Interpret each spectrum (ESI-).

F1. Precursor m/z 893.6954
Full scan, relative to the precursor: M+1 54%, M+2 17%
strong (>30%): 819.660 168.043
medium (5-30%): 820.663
A weak lead: SM 41:0;O4, C46H95N2O8P, [M+CH3COO]-. Confidence 0.95. RT = 16.3 min Collision energy 30.
Peaks:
168.043 C4H11NO4P-
819.660 C45H92N2O8P- (C3H6O2 lost)

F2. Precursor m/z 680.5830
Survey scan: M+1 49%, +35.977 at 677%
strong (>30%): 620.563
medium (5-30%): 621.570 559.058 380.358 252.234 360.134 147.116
Tentative composition C41H78NO6-. Confidence 0.66. RT = 16.3 min Collision energy 30.
Peaks:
252.234 C16H30NO-
620.563 C39H74NO4- (C2H4O2 lost)

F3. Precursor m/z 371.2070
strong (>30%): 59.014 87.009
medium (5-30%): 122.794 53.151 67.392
Tentative composition C19H31O7-. Confidence 0.67. The spectrum may be mixed. RT = 16.3 min Collision energy 30.
Peaks:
59.014 C2H3O2-
87.009 C3H3O3-

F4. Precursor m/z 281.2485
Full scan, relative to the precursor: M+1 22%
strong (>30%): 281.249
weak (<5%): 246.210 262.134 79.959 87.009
Tentative composition C18H33O2-. This scan alone may not settle the call. RT = 16.3 min Collision energy 30.

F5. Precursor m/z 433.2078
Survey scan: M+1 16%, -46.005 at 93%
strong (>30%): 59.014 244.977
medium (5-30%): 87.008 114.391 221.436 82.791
Tentative composition C20H33O10-. This scan alone may not settle the call. Some main peaks are unassigned, so the spectrum may be mixed. RT = 16.3 min Collision energy 30.

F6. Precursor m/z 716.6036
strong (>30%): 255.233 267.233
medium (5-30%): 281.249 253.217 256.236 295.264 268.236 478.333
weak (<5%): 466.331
Candidate ion formulas, none certain: C41H82NO8-, score 0.90. The first would be C39H79NO6 as [M+CH3COO]-. Under C41H82NO8-: fragments: 295.264 C19H35O2-, 281.249 C18H33O2-, 267.233 C17H31O2-, 255.233 C16H31O2-, 253.217 C16H29O2-. The spectrum may be mixed. RT = 16.3 min Collision energy 30.

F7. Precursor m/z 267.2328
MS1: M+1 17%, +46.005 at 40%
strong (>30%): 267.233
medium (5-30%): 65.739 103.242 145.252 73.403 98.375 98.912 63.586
The ion is C17H31O2-. Possibly formed in the source. RT = 16.3 min Collision energy 30.

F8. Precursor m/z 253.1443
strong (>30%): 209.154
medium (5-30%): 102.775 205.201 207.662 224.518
Likely formula C14H22O4 ([M-H]-, ion C14H21O4-). This scan alone may not settle the call. Confidence 0.74. The spectrum may be mixed. RT = 16.3 min Collision energy 30.
Peaks:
209.154 C13H21O2- (CO2 lost)
Structure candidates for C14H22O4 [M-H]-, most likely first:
C=C1C(=O)OC(CCCCCCCC)C1C(=O)O 0.25
something else 0.75

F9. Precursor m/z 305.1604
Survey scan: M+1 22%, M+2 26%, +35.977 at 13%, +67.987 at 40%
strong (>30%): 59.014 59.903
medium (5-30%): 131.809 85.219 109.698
Tentative composition C14H25O7-. This scan alone may not settle the call. RT = 16.3 min Collision energy 30.

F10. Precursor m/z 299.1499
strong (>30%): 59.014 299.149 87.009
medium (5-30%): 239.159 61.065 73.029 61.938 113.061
Tentative composition C15H23O6-. This scan alone may not settle the call. Confidence 0.90. The spectrum may be mixed. RT = 16.3 min Collision energy 30.
Peaks:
59.014 C2H3O2-
73.029 C3H5O2-
87.009 C3H3O3-
113.061 C6H9O2- (C9H14O4 lost)
299.149 precursor

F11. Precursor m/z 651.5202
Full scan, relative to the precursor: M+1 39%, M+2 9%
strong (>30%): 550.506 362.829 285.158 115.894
Reads as inorganic or metal-containing ion. Confidence 0.65. RT = 16.3 min Collision energy 30.

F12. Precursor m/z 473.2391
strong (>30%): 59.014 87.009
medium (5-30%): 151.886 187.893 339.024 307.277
Candidate ion formulas, none certain: C23H37O10-, score 0.64. Under C23H37O10-: assigned ions: 87.009 C3H3O3-, 59.014 C2H3O2-. The spectrum may be mixed. RT = 16.3 min Collision energy 30.

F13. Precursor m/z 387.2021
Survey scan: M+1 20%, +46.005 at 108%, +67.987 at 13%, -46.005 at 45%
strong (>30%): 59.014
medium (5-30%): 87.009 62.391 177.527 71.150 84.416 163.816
The ion is C19H31O8-. Confidence 0.95. RT = 16.3 min Collision energy 30.
Peaks:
59.014 C2H3O2-
87.009 C3H3O3-

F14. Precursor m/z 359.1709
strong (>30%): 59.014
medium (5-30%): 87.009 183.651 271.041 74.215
The ion is C17H27O8-. Confidence 0.93. The spectrum may be mixed. RT = 16.3 min Collision energy 30.
Peaks:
59.014 C2H3O2-
87.009 C3H3O3-

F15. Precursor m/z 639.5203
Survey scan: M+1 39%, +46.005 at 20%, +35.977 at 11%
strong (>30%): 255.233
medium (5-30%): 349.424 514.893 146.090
Tentative composition C38H71O7-. Confidence 0.89. RT = 16.3 min Collision energy 30.
Peaks:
255.233 C16H31O2-

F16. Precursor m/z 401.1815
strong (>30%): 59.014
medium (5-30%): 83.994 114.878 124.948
Tentative composition C19H29O9-. This scan alone may not settle the call. Confidence 0.82. The spectrum may be mixed. RT = 16.3 min Collision energy 30.
Peaks:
59.014 C2H3O2-

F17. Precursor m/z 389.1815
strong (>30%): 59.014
Tentative composition C18H29O9-. Confidence 0.62. The spectrum may be mixed. RT = 16.3 min Collision energy 30.
Peaks:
59.014 C2H3O2-

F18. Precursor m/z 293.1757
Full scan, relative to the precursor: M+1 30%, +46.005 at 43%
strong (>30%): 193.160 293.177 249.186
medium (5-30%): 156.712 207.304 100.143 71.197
Likely formula C17H26O4 ([M-H]-, ion C17H25O4-). This scan alone may not settle the call. Confidence 0.78. RT = 16.3 min Collision energy 30.
Peaks:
193.160 C13H21O- (C4H4O3 lost)
249.186 C16H25O2- (CO2 lost)
293.177 precursor

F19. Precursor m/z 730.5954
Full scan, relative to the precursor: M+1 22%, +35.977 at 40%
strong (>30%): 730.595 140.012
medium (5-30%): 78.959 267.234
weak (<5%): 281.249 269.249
Likely the lipid PE-Cer 39:1;O2 (C41H83N2O6P, [M-H]-). What was isolated is the M+1 isotope of that ion. Confidence 0.83. RT = 16.3 min Collision energy 30.

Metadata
Species: Caenorhabditis elegans
Mass spectrometer: Thermo Orbitrap ID-X Tribrid
Preparation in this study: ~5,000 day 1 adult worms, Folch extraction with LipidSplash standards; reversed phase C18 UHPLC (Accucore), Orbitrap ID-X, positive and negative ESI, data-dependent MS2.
Sample metadata: method: negative mode lipidomics, C18; material: whole worms (day 1 adults); genotype: wild type; medium: NGM plates with OP50, 51 mM NaCl; time: day 1 adult
Dataset: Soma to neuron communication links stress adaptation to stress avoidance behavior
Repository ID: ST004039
